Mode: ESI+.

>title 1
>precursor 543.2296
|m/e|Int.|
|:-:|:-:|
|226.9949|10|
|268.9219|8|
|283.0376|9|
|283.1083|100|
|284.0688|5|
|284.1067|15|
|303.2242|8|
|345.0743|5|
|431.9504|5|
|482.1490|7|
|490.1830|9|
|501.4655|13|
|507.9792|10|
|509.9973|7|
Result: Candidate ion formulas, none certain: C26H36N2NaO9+ 0.13. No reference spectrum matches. RT 115 s.

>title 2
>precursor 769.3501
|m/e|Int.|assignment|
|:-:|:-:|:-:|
|116.0746|20||
|169.1308|21|C7H18N2NaO+|
|217.0818|16||
|246.1426|33||
|342.0868|20||
|349.1685|17||
|376.2240|37||
|378.2263|16||
|394.1701|16||
|417.1881|18||
|451.2060|16||
|473.2764|100||
|580.2602|17||
|769.3428|27|C39H50N6NaO9+ precursor|
Result: Likely formula C39H50N6O9 ([M+Na]+, ion C39H50N6NaO9+). Another ion of the same compound would help confirm this. RT 225 s.

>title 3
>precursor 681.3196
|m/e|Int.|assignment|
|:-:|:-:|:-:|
|217.1351|16||
|226.1139|38||
|356.1636|21||
|378.1457|19||
|408.1942|17||
|428.2122|38||
|453.2213|22||
|528.2844|29||
|528.7546|21||
|532.2375|19||
|552.2737|18|C27H39N5NaO6+|
|582.2423|34||
|583.2535|18||
|681.3168|100|C32H46N6NaO9+ precursor|
Result: Likely formula C32H46N6O9 ([M+Na]+, ion C32H46N6NaO9+). Another ion of the same compound would help confirm this. RT 183 s.

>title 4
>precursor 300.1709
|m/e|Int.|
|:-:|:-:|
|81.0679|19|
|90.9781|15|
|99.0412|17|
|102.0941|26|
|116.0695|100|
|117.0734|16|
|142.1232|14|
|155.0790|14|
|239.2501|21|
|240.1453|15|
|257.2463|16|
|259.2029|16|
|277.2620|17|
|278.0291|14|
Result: Fragments with one fitting formula: 116.0695 C5H10NO2+. Candidate ion formulas, none certain: C17H22N3O2+ 0.10. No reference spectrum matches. RT 157 s.

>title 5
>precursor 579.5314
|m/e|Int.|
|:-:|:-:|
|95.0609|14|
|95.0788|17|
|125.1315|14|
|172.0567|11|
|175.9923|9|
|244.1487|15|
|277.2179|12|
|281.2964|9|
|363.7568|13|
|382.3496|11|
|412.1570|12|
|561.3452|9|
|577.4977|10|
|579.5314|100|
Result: Fragments with one fitting formula: 125.1315 C9H17+, 95.0609 C5H7N2+. No formula scored well. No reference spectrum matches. RT 523 s.

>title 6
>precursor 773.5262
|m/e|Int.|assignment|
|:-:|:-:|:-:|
|161.0188|9||
|176.9931|13||
|194.9604|9||
|195.0017|100|C3H9NaO6P+|
|255.1620|8||
|410.1619|8||
|452.2362|9||
|475.2304|10||
|481.8433|12||
|571.9810|9||
|579.5357|12||
|581.5489|9|C37H73O4+|
|601.4517|10||
|773.5286|85|C40H79NaO10P+ precursor|
Result: Likely formula C40H79O10P ([M+Na]+, ion C40H79NaO10P+). Class: Glycerophospholipids. RT 495 s.

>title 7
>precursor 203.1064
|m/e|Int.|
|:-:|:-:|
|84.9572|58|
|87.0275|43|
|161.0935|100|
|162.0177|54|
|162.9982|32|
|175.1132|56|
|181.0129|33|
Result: Ion formula C13H15O2+; adduct and structure open. A better scan would help confirm this. RT 367 s.

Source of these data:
Species: Staphylococcus aureus
Instrument: maXis
Run details: material: bacterial isolate extract; extract: ethyl acetate/methanol 50/50, SPE Oasis HLB; clinical group: atopic dermatitis
Data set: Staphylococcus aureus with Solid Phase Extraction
Keywords: metabolomics, LC-MS
MassIVE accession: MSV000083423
